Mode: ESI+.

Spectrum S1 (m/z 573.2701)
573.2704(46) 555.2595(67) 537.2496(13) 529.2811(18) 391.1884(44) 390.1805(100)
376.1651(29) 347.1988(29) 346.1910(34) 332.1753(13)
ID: Ion C32H37N4O6+, likely [M+H]+ of C32H36N4O6; structure open. (p = 0.77). RT = 7.7 min.
Peak assignments: 573.2704 C32H37N4O6+ precursor; 555.2595 C32H35N4O5+ (H2O lost); 537.2496 C32H33N4O4+ (2 H2O lost); 529.2811 C31H37N4O4+ (CO2 lost); 390.1805 C23H24N3O3+; 376.1651 C22H22N3O3+; 346.1910 C22H24N3O+; 332.1753 C21H22N3O+

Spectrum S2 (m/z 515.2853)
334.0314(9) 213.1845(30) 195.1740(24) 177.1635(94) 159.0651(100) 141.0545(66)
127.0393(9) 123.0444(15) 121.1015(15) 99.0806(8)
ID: Tentative composition C26H43O10+. (p = 0.81). RT = 5.9 min.
Peak assignments: 213.1845 C13H25O2+; 195.1740 C13H23O+; 177.1635 C13H21+; 159.0651 C7H11O4+; 141.0545 C7H9O3+; 127.0393 C6H7O3+; 123.0444 C7H7O2+; 121.1015 C9H13+; 99.0806 C6H11O+

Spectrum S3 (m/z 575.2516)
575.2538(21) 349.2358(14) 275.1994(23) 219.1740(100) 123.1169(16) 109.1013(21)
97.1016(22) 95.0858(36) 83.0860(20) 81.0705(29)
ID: Fragments with one fitting formula: 123.1169 C9H15+, 109.1013 C8H13+, 97.1016 C7H13+, 95.0858 C7H11+, 83.0860 C6H11+, 81.0705 C6H9+. Candidate ion formulas, none certain: C30H39O11+, score 0.16. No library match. RT = 7.2 min

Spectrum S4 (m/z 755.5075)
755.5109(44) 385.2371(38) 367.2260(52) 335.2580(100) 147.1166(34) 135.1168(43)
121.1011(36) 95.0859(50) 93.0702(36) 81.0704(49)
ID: Candidate ion formulas, none certain: C45H71O9+, score 0.61; C40H71N2O11+, score 0.09. Top candidate: [M+H]+ of C45H70O9. Assuming C45H71O9+: peaks explained: 385.2371 C24H33O4+, 367.2260 C24H31O3+, 335.2580 C21H35O3+, 147.1166 C11H15+, 135.1168 C10H15+, 121.1011 C9H13+, 95.0859 C7H11+, 93.0702 C7H9+, 81.0704 C6H9+. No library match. RT = 7.9 min

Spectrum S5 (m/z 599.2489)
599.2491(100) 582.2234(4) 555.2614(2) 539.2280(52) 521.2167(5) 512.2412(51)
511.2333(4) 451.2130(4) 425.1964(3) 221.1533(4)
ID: Mass differences fit C2H4O2 to 539.2280. Candidate ion formulas, none certain: C32H39O11+, score 0.72; C33H35N4O7+, score 0.25. Top candidate: [M+H]+ of C32H38O11. Assuming C32H39O11+: fragments: 539.2280 C30H35O9+, 521.2167 C30H33O8+, 511.2333 C29H35O8+, 451.2130 C27H31O6+, 425.1964 C25H29O6+, 221.1533 C14H21O2+. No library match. RT = 8.0 min

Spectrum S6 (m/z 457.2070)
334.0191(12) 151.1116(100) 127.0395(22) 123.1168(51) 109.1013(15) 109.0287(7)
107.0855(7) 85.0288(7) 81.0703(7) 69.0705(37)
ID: Tentative composition C22H33O10+. (p = 0.88). RT = 6.2 min.
Peak assignments: 151.1116 C10H15O+; 127.0395 C6H7O3+; 123.1168 C9H15+; 109.1013 C8H13+; 109.0287 C6H5O2+; 107.0855 C8H11+; 85.0288 C4H5O2+; 81.0703 C6H9+; 69.0705 C5H9+
Structure candidates for C22H34O11 [M+H-H2O]+, most likely first: CC(C)=CCCC(C)=CC(=O)OC1OC(COC(=O)CC(C)(O)CC(=O)O)C(O)C(O)C1O (in silico), p=0.12; none of these, p=0.88

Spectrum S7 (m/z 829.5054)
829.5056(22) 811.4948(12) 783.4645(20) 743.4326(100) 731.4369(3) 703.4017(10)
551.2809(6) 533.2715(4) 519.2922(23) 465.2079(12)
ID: Tentative composition C42H73N2O14+. This ion alone may not settle the call. (p = 0.53). RT = 7.5 min.
Peak assignments: 829.5056 C42H73N2O14+ precursor; 811.4948 C42H71N2O13+ (H2O lost); 783.4645 C40H67N2O13+ (C2H6O lost); 743.4326 C37H63N2O13+ (C5H10O lost); 551.2809 C24H43N2O12+; 533.2715 C24H41N2O11+; 519.2922 C24H43N2O10+; 465.2079 C19H33N2O11+

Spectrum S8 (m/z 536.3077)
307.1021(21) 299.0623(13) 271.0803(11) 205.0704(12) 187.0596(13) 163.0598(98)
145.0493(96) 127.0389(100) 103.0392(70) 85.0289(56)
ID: Tentative composition C25H46NO11+. (p = 0.83). RT = 5.8 min.
Peak assignments: 307.1021 C12H19O9+; 299.0623 C9H15O11+; 271.0803 C12H15O7+; 205.0704 C8H13O6+; 187.0596 C8H11O5+; 163.0598 C6H11O5+; 145.0493 C6H9O4+; 127.0389 C6H7O3+; 103.0392 C4H7O3+; 85.0289 C4H5O2+

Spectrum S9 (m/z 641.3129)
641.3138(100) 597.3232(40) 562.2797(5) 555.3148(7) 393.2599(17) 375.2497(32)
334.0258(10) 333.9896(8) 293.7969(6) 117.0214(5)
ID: Ion C30H50NaO13+, likely [M+Na]+ of C30H50O13; structure open. (p = 0.76). RT = 6.0 min.
Peak assignments: 641.3138 C30H50NaO13+ precursor; 597.3232 C29H50NaO11+ (CO2 lost); 555.3148 C27H48NaO10+ (C3H2O3 lost); 393.2599 C21H38NaO5+; 375.2497 C21H36NaO4+

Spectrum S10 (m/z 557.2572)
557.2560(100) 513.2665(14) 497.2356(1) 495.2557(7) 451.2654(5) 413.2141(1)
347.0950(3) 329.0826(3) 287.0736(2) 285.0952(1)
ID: Ion C25H42NaO12+, likely [M+Na]+ of C25H42O12; structure open. (p = 0.86). RT = 5.8 min.
Peak assignments: 557.2560 C25H42NaO12+ precursor; 513.2665 C24H42NaO10+ (CO2 lost); 497.2356 C23H38NaO10+ (C2H4O2 lost); 495.2557 C24H40NaO9+ (CH2O3 lost); 451.2654 C23H40NaO7+; 413.2141 C19H34NaO8+; 347.0950 C12H20NaO10+; 329.0826 C12H18NaO9+; 287.0736 C10H16NaO8+; 285.0952 C11H18NaO7+

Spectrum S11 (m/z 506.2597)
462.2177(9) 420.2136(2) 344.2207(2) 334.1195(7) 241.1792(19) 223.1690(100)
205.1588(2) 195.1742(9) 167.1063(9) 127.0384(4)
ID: Tentative composition C23H40NO11+. (p = 0.79). RT = 6.4 min.
Peak assignments: 241.1792 C14H25O3+; 223.1690 C14H23O2+; 195.1742 C13H23O+; 167.1063 C10H15O2+

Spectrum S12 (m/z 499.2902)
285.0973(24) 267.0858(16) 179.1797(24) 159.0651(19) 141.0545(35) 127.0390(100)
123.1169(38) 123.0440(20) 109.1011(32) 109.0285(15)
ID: Tentative composition C26H43O9+. (p = 0.85). RT = 6.0 min.
Peak assignments: 285.0973 C13H17O7+; 267.0858 C13H15O6+; 179.1797 C13H23+; 159.0651 C7H11O4+; 141.0545 C7H9O3+; 127.0390 C6H7O3+; 123.1169 C9H15+; 123.0440 C7H7O2+; 109.1011 C8H13+; 109.0285 C6H5O2+

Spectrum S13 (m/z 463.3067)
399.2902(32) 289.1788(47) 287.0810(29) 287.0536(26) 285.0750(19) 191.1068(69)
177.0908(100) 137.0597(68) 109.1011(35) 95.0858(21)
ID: Tentative composition C27H43O6+. (p = 0.83). RT = 5.7 min.
Peak assignments: 399.2902 C26H39O3+ (CH2O2 + H2O lost); 289.1788 C18H25O3+; 191.1068 C12H15O2+; 177.0908 C11H13O2+; 137.0597 C8H9O2+; 109.1011 C8H13+; 95.0858 C7H11+
Structure candidates for C27H42O6 [M+H]+, most likely first: CC(=CCCC1(C)CCc2cc(O)cc(C)c2O1)CCC(O)C(C)(O)CCC=C(CO)CO, p=0.19; none of these, p=0.81

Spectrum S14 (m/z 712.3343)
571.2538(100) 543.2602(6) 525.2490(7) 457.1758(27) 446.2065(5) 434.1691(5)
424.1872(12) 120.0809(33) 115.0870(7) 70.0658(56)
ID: Ion C39H46N5O8+, likely [M+H]+ of C39H45N5O8; structure open. (p = 0.86). RT = 6.3 min.
Peak assignments: 571.2538 C32H35N4O6+; 543.2602 C31H35N4O5+; 457.1758 C27H25N2O5+; 446.2065 C26H28N3O4+; 424.1872 C23H26N3O5+; 120.0809 C8H10N+; 115.0870 C5H11N2O+; 70.0658 C4H8N+

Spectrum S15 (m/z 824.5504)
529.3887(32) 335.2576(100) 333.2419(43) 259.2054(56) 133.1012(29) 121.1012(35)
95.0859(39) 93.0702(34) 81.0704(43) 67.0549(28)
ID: Fragments with one fitting formula: 133.1012 C10H13+, 121.1012 C9H13+, 95.0859 C7H11+, 93.0702 C7H9+, 81.0704 C6H9+, 67.0549 C5H7+. No formula scored well. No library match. RT = 7.5 min

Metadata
Species: Tilia americana
Mass spectrometer: Orbitrap Fusion
Study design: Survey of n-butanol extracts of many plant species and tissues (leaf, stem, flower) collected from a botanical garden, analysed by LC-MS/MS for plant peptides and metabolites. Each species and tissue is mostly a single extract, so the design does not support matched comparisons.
Setting: botanical garden, adult live plants
Material: leaf
Title: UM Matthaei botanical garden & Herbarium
Tags: Plant peptides
Repository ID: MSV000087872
